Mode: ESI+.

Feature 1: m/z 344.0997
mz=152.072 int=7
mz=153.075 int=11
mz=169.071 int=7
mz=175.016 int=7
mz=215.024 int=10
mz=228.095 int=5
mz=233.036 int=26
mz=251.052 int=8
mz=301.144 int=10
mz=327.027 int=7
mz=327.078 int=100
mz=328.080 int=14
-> Likely metal adduct ion. (p = 0.58). Observed at 110 s.

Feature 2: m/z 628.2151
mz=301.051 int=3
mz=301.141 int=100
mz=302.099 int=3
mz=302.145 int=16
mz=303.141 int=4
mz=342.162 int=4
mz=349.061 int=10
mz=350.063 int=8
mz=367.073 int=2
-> Tentative formulas, best first: C35H34NO10+, score 0.16. Observed at 139 s.

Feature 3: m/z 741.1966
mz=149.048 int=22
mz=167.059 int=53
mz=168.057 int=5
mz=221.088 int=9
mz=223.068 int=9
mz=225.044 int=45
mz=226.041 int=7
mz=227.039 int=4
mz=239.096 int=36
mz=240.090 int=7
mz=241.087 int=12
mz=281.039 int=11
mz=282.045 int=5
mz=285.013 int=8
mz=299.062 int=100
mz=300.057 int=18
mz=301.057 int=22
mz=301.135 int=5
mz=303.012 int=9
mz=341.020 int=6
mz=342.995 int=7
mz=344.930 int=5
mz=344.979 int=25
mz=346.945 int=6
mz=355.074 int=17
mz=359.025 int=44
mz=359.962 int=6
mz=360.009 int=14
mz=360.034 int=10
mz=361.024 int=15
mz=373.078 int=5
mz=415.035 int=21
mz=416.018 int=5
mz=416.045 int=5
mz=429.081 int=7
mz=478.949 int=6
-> Likely siloxane background ion. (p = 0.95). Observed at 140 s.

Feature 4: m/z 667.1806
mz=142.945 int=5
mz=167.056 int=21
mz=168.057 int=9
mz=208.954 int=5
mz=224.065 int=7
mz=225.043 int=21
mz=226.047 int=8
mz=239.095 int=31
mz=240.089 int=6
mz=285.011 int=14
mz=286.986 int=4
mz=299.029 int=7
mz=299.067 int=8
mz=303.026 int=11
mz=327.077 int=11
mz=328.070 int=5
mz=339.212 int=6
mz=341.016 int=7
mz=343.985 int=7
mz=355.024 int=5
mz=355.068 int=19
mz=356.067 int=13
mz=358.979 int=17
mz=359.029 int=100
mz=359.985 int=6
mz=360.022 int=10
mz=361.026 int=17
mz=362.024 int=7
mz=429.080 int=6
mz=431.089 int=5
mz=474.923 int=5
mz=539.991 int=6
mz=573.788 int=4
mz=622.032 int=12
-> Likely siloxane background ion. (p = 0.95). Observed at 141 s.

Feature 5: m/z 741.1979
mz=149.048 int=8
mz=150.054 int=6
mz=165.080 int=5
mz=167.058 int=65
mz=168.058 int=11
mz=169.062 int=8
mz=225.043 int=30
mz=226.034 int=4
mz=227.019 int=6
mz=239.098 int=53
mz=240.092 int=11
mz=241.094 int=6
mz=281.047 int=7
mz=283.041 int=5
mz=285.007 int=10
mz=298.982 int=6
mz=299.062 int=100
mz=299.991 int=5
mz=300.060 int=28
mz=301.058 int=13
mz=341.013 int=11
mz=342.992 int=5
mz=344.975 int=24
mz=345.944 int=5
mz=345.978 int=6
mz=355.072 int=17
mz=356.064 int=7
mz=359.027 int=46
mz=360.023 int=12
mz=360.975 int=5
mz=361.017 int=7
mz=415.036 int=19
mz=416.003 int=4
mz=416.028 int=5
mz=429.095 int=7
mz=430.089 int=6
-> Likely siloxane background ion. (p = 0.95). Observed at 171 s.

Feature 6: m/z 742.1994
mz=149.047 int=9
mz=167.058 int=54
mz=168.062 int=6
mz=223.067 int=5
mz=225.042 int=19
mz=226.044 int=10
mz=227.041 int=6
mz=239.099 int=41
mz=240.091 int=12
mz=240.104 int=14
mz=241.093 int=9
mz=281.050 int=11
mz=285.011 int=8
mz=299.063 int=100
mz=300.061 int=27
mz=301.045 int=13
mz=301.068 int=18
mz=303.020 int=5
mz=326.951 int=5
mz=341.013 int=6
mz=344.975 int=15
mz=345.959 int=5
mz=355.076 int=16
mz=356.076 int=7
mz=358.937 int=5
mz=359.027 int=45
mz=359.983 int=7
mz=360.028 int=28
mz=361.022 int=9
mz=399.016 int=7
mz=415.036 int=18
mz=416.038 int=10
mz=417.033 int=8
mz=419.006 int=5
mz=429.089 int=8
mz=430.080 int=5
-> Tentative formulas, best first: C35H36NO17+, score 0.08. Observed at 228 s.

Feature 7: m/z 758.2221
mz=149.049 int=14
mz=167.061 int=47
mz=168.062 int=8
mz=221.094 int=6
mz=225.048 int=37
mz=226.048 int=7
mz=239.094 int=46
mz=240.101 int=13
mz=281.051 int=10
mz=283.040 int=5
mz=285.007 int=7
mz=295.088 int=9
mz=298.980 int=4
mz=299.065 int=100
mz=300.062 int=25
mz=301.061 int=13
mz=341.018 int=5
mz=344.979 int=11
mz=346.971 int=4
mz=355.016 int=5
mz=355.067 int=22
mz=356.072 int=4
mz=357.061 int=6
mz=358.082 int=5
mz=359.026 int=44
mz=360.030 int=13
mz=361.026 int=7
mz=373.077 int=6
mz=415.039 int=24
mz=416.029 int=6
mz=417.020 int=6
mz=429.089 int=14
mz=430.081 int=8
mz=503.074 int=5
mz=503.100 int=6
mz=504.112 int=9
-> Likely siloxane background ion. (p = 0.95). Observed at 229 s.

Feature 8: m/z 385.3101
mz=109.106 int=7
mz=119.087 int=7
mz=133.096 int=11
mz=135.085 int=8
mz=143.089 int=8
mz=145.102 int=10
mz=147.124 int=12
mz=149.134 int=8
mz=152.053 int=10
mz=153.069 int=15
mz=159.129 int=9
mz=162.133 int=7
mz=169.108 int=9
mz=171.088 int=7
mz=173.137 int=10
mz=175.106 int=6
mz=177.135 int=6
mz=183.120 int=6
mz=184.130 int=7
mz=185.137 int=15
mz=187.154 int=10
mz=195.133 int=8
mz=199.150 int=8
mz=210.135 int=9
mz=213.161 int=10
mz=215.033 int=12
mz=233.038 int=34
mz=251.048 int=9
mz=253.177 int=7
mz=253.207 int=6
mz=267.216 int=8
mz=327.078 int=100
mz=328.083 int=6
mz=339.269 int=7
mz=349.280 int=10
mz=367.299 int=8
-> By mass alone: 147.124 C5H15N4O+, 145.102 C11H13+, 133.096 C5H13N2O2+. Observed at 234 s.

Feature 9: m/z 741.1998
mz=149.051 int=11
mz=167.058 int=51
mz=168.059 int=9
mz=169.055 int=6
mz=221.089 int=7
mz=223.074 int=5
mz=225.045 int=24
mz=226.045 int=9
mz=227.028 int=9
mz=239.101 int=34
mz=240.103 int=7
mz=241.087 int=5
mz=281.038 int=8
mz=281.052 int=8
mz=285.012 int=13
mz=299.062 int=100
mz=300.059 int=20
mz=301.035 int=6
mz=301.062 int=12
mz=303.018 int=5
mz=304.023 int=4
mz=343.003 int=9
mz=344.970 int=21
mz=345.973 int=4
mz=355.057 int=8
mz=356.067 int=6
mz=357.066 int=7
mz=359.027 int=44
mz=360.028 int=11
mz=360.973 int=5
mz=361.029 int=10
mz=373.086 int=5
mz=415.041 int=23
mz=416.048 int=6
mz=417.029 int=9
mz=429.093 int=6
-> Likely siloxane background ion. (p = 0.95). Observed at 235 s.

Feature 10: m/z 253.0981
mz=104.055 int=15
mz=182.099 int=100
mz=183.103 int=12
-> Ion formula probably C15H13N2O2+. Much of the strong signal is not assigned to this ion. Observed at 245 s.

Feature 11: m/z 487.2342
mz=95.087 int=15
mz=107.091 int=17
mz=131.091 int=13
mz=133.106 int=38 C7H17S+
mz=145.107 int=14
mz=147.121 int=40 C8H19S+
mz=157.106 int=24
mz=159.119 int=21 C9H19S+
mz=161.139 int=42
mz=163.112 int=13 C11H15O+
mz=169.112 int=13
mz=183.127 int=12
mz=187.149 int=25
mz=189.134 int=11
mz=193.125 int=16 C9H21O2S+
mz=199.146 int=18 C15H19+
mz=207.144 int=18
mz=211.155 int=17
mz=213.159 int=13
mz=215.183 int=44 C13H27S+
mz=217.199 int=13 C13H29S+
mz=241.198 int=15 C15H29S+
mz=247.171 int=12
mz=255.217 int=13
mz=261.181 int=32
mz=285.107 int=13
mz=301.213 int=14 C20H29O2+
mz=311.131 int=12 C16H23O4S+
mz=319.246 int=12
mz=337.216 int=16
mz=337.257 int=12
mz=355.263 int=100 C21H39O2S+
mz=356.265 int=22
mz=371.255 int=13
mz=373.278 int=12
mz=453.225 int=24
-> Ion formula probably C24H39O8S+. A better scan would help confirm this. (p = 0.77). Observed at 256 s.
Chance of each structure for C24H38O8S [M+H]+: CC(CCC(=O)O)C1CCC2C3C(OS(=O)(=O)O)CC4CC(=O)CCC4(C)C3CC(O)C12C 0.25; other 0.75

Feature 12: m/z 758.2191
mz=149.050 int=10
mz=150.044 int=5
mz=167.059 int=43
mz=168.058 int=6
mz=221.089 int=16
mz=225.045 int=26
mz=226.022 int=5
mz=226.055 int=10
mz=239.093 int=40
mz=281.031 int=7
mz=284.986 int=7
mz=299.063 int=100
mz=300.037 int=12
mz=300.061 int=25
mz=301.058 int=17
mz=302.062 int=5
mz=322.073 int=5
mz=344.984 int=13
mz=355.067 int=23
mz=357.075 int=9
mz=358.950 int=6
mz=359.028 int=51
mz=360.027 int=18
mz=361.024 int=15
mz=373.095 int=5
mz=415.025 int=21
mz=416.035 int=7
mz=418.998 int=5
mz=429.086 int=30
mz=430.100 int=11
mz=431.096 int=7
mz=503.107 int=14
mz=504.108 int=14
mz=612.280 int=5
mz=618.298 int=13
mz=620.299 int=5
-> Likely siloxane background ion. A better scan would help confirm this. (p = 0.93). Observed at 272 s.

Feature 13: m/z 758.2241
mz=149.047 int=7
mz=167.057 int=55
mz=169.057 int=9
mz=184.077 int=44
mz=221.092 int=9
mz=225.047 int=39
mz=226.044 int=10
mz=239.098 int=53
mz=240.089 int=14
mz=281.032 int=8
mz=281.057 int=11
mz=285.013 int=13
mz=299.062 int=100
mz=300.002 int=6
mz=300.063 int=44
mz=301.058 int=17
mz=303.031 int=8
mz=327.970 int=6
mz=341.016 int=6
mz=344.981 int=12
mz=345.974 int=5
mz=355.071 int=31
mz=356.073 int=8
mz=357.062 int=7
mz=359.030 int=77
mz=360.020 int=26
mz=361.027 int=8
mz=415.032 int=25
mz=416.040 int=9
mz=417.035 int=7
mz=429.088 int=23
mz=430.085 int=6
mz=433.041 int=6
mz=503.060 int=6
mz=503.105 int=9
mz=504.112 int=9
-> Likely siloxane background ion. (p = 0.95). Observed at 398 s.

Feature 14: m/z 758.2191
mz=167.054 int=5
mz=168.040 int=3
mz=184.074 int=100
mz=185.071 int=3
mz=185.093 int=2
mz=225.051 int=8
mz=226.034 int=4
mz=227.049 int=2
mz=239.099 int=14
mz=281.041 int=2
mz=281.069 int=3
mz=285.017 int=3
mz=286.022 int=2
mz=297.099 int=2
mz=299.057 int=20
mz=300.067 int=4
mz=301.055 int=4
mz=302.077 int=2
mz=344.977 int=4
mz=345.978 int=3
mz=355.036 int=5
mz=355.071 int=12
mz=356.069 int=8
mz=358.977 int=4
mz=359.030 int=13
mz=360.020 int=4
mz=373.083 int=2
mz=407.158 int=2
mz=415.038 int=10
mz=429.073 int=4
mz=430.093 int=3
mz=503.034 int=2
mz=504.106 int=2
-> Likely siloxane background ion. (p = 0.95). Observed at 429 s.

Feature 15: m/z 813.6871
mz=125.015 int=2
mz=167.055 int=6
mz=184.076 int=100 C12H10NO+
mz=185.082 int=9
mz=186.082 int=2
mz=225.046 int=5
mz=239.099 int=9
mz=240.088 int=2
mz=268.974 int=2
mz=285.016 int=8
mz=299.057 int=11
mz=300.068 int=2
mz=303.026 int=2
mz=344.978 int=3
mz=355.005 int=2
mz=355.072 int=13
mz=356.065 int=4
mz=359.030 int=3
mz=415.017 int=3
mz=416.040 int=2
mz=419.007 int=2
mz=433.047 int=3
-> Likely the lipid SM 42:2;O2 (C47H93N2O6P, [M+H]+). This ion alone may not settle the call. (p = 0.76). Observed at 432 s.

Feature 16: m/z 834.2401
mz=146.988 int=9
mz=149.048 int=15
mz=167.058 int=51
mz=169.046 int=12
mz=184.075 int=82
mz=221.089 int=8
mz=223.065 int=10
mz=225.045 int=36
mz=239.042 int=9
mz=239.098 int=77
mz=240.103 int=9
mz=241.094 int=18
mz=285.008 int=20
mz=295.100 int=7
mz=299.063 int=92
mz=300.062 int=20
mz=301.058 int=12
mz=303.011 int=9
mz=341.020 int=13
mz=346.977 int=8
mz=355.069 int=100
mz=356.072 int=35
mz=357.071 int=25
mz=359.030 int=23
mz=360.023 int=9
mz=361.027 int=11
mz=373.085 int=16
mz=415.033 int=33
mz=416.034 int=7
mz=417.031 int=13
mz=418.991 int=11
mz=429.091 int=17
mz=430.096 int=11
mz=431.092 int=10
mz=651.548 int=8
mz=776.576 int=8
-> Likely siloxane background ion. (p = 0.95). Observed at 434 s.

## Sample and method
Source given for the study: animalia
MS platform: maXis
Preparation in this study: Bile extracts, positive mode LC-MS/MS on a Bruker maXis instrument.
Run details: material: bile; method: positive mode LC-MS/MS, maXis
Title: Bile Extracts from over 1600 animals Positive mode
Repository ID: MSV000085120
